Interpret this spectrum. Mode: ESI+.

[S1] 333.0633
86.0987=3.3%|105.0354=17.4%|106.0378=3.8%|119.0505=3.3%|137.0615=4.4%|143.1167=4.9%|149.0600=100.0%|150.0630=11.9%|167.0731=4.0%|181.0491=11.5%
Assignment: [M+Na]+ of C12H14N4O4S, probably Sulfadimethoxine, COc1cc(NS(=O)(=O)c2ccc(N)cc2)nc(OC)n1. Class: Benzene and substituted derivatives. Another ion of the same compound would help confirm this. tR 263 s.
Fragment ions: 149.0600 = C9H9O2+ loss of C3H5N4NaO2S; 181.0491 = C8H6N4Na+ loss of C4H8O4S

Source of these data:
Source given for the study: food fermentation metagenome
Instrument: maXis
Preparation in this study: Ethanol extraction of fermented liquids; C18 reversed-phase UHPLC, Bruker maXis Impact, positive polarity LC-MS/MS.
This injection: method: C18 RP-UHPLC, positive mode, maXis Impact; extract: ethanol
Study: GFOP - Food - Plate3 fermentedLQ
